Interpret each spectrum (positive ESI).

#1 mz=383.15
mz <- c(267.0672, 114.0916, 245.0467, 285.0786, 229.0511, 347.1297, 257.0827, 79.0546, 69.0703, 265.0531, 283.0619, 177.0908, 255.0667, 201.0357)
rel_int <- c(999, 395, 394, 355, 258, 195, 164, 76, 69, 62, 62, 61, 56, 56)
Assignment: Low-mass fragments fit 114.0916 C6H12NO+, 79.0546 C6H7+, 69.0703 C5H9+. It comes off at 3.4 min.

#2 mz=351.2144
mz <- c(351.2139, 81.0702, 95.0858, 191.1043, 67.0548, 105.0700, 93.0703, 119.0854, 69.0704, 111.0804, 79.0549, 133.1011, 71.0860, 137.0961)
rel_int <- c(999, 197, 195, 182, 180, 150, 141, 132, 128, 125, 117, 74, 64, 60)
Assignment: Low-mass fragments fit 137.0961 C9H13O+, 133.1011 C10H13+, 119.0854 C9H11+, 111.0804 C7H11O+, 105.0700 C8H9+, 95.0858 C7H11+, 93.0703 C7H9+, 81.0702 C6H9+, 79.0549 C6H7+, 71.0860 C5H11+, 69.0704 C5H9+, 67.0548 C5H7+. It comes off at 3.4 min.

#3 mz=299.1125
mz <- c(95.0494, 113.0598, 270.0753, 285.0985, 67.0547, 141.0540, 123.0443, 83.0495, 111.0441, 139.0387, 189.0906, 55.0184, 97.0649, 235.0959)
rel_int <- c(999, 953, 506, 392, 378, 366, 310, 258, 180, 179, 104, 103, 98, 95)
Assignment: Low-mass fragments fit 139.0387 C7H7O3+, 123.0443 C7H7O2+, 113.0598 C6H9O2+, 111.0441 C6H7O2+, 97.0649 C6H9O+, 95.0494 C6H7O+, 83.0495 C5H7O+, 67.0547 C5H7+, 55.0184 C3H3O+. It comes off at 3.4 min.

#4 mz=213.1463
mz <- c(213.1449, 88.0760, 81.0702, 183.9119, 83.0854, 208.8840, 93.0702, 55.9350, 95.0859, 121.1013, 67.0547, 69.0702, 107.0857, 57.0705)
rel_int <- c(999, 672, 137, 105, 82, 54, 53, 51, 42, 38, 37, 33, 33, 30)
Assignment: No annotation. It comes off at 3.4 min.

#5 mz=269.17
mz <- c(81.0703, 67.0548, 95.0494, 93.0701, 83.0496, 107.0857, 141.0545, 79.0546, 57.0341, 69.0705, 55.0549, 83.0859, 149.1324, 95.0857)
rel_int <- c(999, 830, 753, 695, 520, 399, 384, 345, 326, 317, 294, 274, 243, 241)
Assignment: Low-mass fragments fit 149.1324 C11H17+, 107.0857 C8H11+, 95.0857 C7H11+, 95.0494 C6H7O+, 93.0701 C7H9+, 83.0859 C6H11+, 83.0496 C5H7O+, 81.0703 C6H9+, 79.0546 C6H7+, 69.0705 C5H9+, 67.0548 C5H7+, 57.0341 C3H5O+. It comes off at 3.4 min.

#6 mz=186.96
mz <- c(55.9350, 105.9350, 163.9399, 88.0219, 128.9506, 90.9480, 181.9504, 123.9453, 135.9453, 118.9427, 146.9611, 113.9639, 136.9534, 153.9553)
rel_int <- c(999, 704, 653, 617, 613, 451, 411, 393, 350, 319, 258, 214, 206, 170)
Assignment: Reads as inorganic or metal-containing ion. Confidence 0.80. It comes off at 3.4 min.

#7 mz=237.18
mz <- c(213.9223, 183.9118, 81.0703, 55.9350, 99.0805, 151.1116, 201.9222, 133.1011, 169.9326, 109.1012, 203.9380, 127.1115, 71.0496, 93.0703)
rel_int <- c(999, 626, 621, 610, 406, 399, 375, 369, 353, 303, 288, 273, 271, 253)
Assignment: Unknown. It comes off at 3.4 min.

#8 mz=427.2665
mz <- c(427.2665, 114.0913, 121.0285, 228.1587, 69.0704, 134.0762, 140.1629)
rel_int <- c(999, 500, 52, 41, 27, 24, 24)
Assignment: Low-mass fragments fit 114.0913 C6H12NO+, 69.0704 C5H9+. It comes off at 3.4 min.

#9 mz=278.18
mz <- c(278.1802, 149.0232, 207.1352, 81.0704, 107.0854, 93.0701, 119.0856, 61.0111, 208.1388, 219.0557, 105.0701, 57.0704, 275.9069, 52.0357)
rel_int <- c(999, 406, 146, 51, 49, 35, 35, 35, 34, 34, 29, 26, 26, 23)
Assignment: Low-mass fragments fit 57.0704 C4H9+. It comes off at 3.4 min.

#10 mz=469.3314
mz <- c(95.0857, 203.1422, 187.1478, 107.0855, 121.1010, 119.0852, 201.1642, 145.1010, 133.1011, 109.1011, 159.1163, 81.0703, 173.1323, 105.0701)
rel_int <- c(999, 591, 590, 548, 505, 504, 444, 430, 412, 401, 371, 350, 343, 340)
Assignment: Low-mass fragments fit 173.1323 C13H17+, 145.1010 C11H13+, 133.1011 C10H13+, 119.0852 C9H11+, 109.1011 C8H13+, 107.0855 C8H11+, 105.0701 C8H9+, 95.0857 C7H11+, 81.0703 C6H9+. It comes off at 3.4 min.

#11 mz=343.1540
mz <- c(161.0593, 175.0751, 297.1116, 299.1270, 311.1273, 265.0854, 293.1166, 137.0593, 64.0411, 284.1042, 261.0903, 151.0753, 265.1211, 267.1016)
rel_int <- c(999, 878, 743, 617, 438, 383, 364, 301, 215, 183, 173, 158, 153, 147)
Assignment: No annotation. It comes off at 3.5 min.

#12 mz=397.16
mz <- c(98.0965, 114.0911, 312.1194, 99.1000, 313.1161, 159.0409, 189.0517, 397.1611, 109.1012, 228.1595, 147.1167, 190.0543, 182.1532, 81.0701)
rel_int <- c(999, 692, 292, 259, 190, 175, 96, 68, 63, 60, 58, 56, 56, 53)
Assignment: Low-mass fragments fit 147.1167 C11H15+, 114.0911 C6H12NO+, 109.1012 C8H13+, 98.0965 C6H12N+, 81.0701 C6H9+. It comes off at 3.5 min.

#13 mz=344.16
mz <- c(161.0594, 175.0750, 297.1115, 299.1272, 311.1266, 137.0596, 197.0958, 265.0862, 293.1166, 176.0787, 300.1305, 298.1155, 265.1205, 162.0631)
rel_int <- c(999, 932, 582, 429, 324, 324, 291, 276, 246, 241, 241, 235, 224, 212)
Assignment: Reads as calcium adduct ion (CaC12H29N2O5Na+). Confidence 0.65. It comes off at 3.5 min.

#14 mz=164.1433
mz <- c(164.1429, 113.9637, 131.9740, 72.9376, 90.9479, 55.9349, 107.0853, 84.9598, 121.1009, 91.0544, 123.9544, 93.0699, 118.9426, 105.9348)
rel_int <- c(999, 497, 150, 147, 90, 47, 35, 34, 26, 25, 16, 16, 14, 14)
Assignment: Reads as inorganic or metal-containing ion. This scan alone may not settle the call. Confidence 0.78. It comes off at 3.5 min.

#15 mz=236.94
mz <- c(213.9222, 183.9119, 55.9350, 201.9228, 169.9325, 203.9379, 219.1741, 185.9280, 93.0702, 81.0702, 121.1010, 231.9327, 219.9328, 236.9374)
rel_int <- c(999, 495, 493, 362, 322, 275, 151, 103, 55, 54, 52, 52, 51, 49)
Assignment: Reads as inorganic or metal-containing ion. Confidence 0.80. It comes off at 3.5 min.

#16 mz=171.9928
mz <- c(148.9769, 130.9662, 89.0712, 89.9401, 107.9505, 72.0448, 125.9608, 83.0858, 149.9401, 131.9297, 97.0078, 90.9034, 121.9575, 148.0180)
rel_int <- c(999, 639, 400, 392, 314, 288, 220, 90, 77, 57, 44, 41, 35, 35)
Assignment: Reads as inorganic or metal-containing ion. Confidence 0.80. It comes off at 3.5 min.

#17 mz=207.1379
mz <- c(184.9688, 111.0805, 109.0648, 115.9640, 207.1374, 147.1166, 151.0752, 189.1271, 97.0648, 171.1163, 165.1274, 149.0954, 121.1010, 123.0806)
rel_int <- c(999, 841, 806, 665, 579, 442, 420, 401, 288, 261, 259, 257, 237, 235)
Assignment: Low-mass fragments fit 165.1274 C11H17O+, 147.1166 C11H15+, 123.0806 C8H11O+, 111.0805 C7H11O+, 109.0648 C7H9O+, 97.0648 C6H9O+. It comes off at 3.5 min.

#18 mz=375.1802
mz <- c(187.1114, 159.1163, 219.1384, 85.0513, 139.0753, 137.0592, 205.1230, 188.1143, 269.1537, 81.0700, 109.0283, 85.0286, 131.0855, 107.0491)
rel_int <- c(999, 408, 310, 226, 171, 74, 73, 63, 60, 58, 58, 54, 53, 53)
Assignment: Low-mass fragments fit 131.0855 C10H11+, 109.0283 C6H5O2+, 107.0491 C7H7O+, 85.0286 C4H5O2+, 81.0700 C6H9+. It comes off at 3.5 min.

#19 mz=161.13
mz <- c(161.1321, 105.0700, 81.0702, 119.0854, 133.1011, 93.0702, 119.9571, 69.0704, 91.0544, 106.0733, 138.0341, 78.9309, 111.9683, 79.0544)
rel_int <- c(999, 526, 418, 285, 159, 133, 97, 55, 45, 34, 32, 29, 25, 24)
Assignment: Possibly a dimer of the ion at 81.0702. Low-mass fragments fit 81.0702 C6H9+, 69.0704 C5H9+. It comes off at 3.5 min.

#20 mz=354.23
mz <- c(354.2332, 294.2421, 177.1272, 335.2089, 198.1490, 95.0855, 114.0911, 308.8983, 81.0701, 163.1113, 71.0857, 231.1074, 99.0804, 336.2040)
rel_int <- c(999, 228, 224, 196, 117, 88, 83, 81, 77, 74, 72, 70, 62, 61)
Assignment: Low-mass fragments fit 114.0911 C6H12NO+, 99.0804 C6H11O+, 95.0855 C7H11+, 81.0701 C6H9+, 71.0857 C5H11+. It comes off at 3.6 min.

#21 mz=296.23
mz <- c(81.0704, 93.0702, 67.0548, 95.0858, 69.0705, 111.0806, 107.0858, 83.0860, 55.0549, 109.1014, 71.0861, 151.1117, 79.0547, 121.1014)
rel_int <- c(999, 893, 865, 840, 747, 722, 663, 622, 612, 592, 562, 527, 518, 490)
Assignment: A weak lead: FA 18:3;O, C18H30O3, [M+H]+. What was isolated is the M+1 isotope of that ion. Confidence 0.52. It comes off at 3.6 min.

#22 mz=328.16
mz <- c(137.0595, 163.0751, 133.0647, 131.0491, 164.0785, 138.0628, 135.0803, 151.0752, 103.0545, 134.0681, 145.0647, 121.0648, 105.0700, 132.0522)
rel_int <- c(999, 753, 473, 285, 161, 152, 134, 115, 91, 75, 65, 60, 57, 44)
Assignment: Low-mass fragments fit 121.0648 C8H9O+, 105.0700 C8H9+, 103.0545 C8H7+. It comes off at 3.6 min.

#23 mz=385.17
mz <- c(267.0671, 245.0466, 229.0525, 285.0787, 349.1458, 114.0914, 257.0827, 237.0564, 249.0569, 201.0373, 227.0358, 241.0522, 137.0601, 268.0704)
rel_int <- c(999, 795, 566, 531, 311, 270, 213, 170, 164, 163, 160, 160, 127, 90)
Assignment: Low-mass fragments fit 137.0601 C8H9O2+, 114.0914 C6H12NO+. It comes off at 3.6 min.

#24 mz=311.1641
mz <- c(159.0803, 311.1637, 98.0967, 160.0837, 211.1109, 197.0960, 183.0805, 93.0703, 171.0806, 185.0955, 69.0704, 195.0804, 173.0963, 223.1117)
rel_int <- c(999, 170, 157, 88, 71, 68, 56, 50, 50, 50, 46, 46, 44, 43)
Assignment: Low-mass fragments fit 159.0803 C11H11O+, 98.0967 C6H12N+, 93.0703 C7H9+. It comes off at 3.6 min.

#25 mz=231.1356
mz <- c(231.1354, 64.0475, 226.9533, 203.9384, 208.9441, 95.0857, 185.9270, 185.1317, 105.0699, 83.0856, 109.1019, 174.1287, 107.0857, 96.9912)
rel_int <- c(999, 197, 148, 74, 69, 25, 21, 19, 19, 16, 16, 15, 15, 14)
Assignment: Low-mass fragments fit 107.0857 C8H11+, 105.0699 C8H9+, 95.0857 C7H11+, 83.0856 C6H11+. It comes off at 3.6 min.

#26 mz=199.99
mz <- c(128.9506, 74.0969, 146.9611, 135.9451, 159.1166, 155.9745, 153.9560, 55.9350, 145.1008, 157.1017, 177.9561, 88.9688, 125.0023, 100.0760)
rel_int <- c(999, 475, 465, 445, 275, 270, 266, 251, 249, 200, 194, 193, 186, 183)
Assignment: Reads as iron adduct ion (FeC4H13O3Cl+). Confidence 0.94. It comes off at 3.6 min.

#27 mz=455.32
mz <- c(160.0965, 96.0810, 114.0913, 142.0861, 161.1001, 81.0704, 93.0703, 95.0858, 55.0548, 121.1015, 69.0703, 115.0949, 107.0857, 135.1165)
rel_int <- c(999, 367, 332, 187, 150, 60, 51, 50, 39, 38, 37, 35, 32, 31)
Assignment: Low-mass fragments fit 142.0861 C7H12NO2+, 114.0913 C6H12NO+, 96.0810 C6H10N+, 95.0858 C7H11+, 93.0703 C7H9+, 81.0704 C6H9+. It comes off at 3.7 min.

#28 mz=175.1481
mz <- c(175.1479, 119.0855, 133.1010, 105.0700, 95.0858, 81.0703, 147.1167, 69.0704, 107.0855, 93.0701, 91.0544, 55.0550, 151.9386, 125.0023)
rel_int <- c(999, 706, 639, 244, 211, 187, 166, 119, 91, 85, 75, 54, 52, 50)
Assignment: Low-mass fragments fit 147.1167 C11H15+, 133.1010 C10H13+, 119.0855 C9H11+, 107.0855 C8H11+, 105.0700 C8H9+, 95.0858 C7H11+, 93.0701 C7H9+, 91.0544 C7H7+, 81.0703 C6H9+, 69.0704 C5H9+. It comes off at 3.7 min.

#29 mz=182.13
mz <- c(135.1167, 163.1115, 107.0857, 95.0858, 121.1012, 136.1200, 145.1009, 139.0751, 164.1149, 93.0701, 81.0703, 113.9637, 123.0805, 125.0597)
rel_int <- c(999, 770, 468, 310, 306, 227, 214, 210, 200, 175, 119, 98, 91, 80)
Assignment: Low-mass fragments fit 135.1167 C10H15+, 125.0597 C7H9O2+, 123.0805 C8H11O+, 107.0857 C8H11+, 95.0858 C7H11+, 93.0701 C7H9+, 81.0703 C6H9+. It comes off at 3.7 min.

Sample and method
Sample origin: Euphorbiaceae
Instrument: Q-Exactive Plus
Preparation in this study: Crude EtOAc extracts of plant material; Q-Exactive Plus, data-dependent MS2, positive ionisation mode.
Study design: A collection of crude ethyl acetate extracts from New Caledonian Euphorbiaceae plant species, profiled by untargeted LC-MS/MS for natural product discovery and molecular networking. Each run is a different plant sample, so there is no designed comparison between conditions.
Extract: ethyl acetate
Setting: New Caledonia
Material: plant crude extract
Method: Q-Exactive Plus, ddMS2, positive mode
Study: New Caledonian Euphorbiaceae part1
